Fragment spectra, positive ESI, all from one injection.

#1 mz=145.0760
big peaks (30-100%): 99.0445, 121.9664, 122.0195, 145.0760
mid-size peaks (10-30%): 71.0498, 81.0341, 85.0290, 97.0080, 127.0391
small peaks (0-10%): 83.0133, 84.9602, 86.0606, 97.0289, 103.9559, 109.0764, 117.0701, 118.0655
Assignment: Fragments with one fitting formula: 118.0655 C8H8N+, 117.0701 C9H9+. Observed at 3.2 min.

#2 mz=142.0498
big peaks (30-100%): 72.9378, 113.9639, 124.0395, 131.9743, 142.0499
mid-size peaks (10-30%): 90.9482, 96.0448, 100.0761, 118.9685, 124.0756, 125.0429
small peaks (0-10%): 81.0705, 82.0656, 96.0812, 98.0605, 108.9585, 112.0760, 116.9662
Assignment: C6H8NO3+; most likely C6H7NO3 as [M+H]+. No structure assigned. Observed at 3.2 min.

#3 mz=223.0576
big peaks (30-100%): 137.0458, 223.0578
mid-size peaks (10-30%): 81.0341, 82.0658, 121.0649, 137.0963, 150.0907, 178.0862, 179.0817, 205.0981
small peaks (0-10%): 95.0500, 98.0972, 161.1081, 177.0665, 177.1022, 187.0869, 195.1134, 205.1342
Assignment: Fragments with one fitting formula: 137.0458 C5H5N4O+, 121.0649 C8H9O+, 81.0341 C5H5O+. Observed at 3.3 min.

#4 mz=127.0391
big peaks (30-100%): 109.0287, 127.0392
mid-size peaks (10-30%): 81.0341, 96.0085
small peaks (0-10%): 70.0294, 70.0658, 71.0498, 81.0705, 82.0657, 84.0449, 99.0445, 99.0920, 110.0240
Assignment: The ion is C6H7O3+. This scan alone may not settle the call. Observed at 3.3 min.
Fragment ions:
71.0498 = C4H7O+
81.0341 = C5H5O+
99.0445 = C5H7O2+
109.0287 = C6H5O2+
127.0392 = C6H7O3+ precursor

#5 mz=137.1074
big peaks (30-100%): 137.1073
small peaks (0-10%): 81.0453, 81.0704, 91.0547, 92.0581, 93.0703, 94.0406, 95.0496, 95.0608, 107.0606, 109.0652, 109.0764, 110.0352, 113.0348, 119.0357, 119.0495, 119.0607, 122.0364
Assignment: C8H13N2+; most likely C8H12N2 as [M+H]+. No structure assigned. Observed at 3.3 min.

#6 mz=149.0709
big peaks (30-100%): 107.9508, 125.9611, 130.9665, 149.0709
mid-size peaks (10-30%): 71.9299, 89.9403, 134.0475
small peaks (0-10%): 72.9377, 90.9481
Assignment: The ion is C8H9N2O+. This scan alone may not settle the call. Observed at 3.4 min.

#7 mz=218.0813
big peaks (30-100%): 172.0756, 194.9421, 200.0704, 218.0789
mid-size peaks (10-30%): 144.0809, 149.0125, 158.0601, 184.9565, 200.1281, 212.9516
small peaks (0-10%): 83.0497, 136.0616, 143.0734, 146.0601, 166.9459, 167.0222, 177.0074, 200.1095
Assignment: C12H12NO3+; most likely C12H11NO3 as [M+H]+. No structure assigned. Observed at 3.4 min.
Fragment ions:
83.0497 = C5H7O+
144.0809 = C10H10N+
146.0601 = C9H8NO+
158.0601 = C10H8NO+
172.0756 = C11H10NO+
200.0704 = C12H10NO2+

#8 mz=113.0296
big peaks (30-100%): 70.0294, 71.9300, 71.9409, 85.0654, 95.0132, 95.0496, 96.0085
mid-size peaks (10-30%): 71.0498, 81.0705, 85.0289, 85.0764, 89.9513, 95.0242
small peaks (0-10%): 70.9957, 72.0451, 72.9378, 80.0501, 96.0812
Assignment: Fragments with one fitting formula: 80.0501 C5H6N+. Observed at 3.4 min.

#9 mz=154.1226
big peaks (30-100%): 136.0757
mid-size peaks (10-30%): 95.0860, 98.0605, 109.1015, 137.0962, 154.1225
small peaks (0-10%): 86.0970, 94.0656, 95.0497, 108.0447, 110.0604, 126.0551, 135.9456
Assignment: The ion is C9H16NO+. Observed at 3.5 min.

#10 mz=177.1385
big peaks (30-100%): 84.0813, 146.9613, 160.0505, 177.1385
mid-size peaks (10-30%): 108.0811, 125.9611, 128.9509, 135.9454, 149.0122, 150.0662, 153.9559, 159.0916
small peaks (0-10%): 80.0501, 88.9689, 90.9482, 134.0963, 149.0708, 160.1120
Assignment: C11H17N2+; most likely C11H16N2 as [M+H]+. No structure assigned. Observed at 3.5 min.

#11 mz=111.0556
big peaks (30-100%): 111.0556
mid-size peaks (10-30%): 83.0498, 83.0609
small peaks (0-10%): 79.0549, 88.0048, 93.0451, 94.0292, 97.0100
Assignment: C5H7N2O+; most likely C5H6N2O as [M+H]+. No structure assigned. Observed at 3.6 min.
Fragment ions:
83.0609 = C4H7N2+
93.0451 = C5H5N2+
94.0292 = C5H4NO+
111.0556 = C5H7N2O+ precursor

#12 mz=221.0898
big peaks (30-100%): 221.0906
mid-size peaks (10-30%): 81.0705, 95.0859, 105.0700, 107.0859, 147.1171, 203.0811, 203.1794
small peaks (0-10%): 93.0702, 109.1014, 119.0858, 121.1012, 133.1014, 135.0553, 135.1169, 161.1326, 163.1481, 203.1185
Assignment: Best ion formula, uncertain: C9H14N2NaO3+. Another ion of the same compound would help confirm this. Observed at 3.7 min.

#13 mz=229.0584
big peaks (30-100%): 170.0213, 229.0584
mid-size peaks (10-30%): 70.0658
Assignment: Best ion formula, uncertain: C10H10N2NaO3+. This spectrum alone may not be enough to confirm it. Observed at 3.7 min.
Fragment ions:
70.0658 = C4H8N+
170.0213 = C8H5NNaO2+
229.0584 = C10H10N2NaO3+ precursor

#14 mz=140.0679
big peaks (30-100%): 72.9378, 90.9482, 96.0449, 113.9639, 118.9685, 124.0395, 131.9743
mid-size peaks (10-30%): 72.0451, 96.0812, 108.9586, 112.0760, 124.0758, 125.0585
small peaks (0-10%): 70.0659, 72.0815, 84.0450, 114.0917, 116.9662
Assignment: Fragments with one fitting formula: 96.0449 C5H6NO+. Observed at 3.7 min.

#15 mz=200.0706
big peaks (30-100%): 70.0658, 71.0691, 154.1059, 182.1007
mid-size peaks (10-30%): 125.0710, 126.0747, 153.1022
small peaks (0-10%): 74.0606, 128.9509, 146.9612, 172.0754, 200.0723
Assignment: The ion is C12H10NO2+. Another ion of the same compound would help confirm this. Some main peaks are unassigned, so the spectrum may be mixed. Observed at 3.8 min.

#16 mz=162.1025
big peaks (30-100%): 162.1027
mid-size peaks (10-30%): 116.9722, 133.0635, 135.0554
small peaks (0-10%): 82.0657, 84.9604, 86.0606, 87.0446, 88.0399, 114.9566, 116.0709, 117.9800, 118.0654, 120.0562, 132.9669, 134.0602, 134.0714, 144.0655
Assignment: Best ion formula, uncertain: C9H12N3+. Observed at 3.8 min.

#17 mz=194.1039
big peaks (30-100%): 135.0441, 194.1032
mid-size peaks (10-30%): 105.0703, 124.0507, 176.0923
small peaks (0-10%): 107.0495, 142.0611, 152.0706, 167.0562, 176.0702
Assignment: Best ion formula, uncertain: C8H12N5O+. Observed at 3.9 min.

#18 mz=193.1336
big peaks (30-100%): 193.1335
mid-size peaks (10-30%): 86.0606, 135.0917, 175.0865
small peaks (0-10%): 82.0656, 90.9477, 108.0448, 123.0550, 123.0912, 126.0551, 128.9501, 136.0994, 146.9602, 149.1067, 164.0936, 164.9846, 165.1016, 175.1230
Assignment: C11H17N2O+; most likely C11H16N2O as [M+H]+. No structure assigned. Observed at 3.9 min.
Fragment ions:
82.0656 = C5H8N+
86.0606 = C4H8NO+
108.0448 = C6H6NO+
123.0550 = C6H7N2O+
123.0912 = C7H11N2+
135.0917 = C8H11N2+
136.0994 = C8H12N2+•
149.1067 = C9H13N2+
165.1016 = C9H13N2O+
175.1230 = C11H15N2+
193.1335 = C11H17N2O+ precursor

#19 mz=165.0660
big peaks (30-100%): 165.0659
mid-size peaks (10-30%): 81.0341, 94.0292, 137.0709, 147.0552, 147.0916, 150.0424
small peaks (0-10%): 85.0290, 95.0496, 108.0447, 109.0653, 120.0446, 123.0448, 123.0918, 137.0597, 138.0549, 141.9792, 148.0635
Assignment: The ion is C8H9N2O2+. Observed at 4.0 min.
Fragment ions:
81.0341 = C5H5O+
85.0290 = C4H5O2+
94.0292 = C5H4NO+
95.0496 = C6H7O+
108.0447 = C6H6NO+
109.0653 = C7H9O+
120.0446 = C7H6NO+
123.0448 = C7H7O2+
137.0709 = C7H9N2O+
138.0549 = C7H8NO2+
147.0552 = C8H7N2O+
148.0635 = C8H8N2O+•
150.0424 = C7H6N2O2+•
165.0659 = C8H9N2O2+ precursor

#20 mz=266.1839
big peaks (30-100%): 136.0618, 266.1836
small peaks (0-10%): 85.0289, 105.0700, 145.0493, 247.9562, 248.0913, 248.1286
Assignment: Fragments with one fitting formula: 85.0289 C4H5O2+. Observed at 4.0 min.

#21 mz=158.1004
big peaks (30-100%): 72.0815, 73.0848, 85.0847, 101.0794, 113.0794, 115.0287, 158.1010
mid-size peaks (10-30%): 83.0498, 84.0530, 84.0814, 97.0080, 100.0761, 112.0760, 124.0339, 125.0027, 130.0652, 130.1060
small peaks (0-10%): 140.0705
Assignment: The ion is C7H13N2O2+. The selected precursor is its M+1 isotope peak. Observed at 4.1 min.

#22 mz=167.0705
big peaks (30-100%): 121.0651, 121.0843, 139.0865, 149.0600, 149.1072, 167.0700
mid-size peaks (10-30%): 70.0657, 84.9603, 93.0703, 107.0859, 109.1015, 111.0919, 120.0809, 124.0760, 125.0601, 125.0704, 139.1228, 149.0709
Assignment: Mass differences fit H2O to 149.0600, C2H2O to 125.0601, CH2O2 to 121.0651, C2H2O3 to 93.0703. Fragments with one fitting formula: 125.0601 C7H9O2+, 121.0651 C8H9O+, 107.0859 C8H11+, 93.0703 C7H9+. Observed at 4.1 min.

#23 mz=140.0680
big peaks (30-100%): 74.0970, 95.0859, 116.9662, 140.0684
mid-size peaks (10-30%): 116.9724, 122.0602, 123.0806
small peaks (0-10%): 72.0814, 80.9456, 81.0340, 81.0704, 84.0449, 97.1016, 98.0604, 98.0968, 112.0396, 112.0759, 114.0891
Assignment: Fragments with one fitting formula: 98.0604 C5H8NO+, 84.0449 C4H6NO+, 72.0814 C4H10N+. Observed at 4.1 min.

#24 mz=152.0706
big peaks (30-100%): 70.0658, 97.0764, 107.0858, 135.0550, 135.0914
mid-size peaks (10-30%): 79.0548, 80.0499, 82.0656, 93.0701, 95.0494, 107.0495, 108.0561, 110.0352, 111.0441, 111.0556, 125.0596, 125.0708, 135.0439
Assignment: C8H10NO2+; most likely C8H9NO2 as [M+H]+. No structure assigned. Observed at 4.2 min.

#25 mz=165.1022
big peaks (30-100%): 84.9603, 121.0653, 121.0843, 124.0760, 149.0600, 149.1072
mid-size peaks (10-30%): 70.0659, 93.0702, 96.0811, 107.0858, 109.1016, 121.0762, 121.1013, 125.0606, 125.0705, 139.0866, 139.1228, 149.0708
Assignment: The ion is C9H13N2O+. This scan alone may not settle the call. Observed at 4.2 min.

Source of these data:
Instrument: Q Exactive
Run details: extract: methanol; medium: YMS; run type: medium control
Data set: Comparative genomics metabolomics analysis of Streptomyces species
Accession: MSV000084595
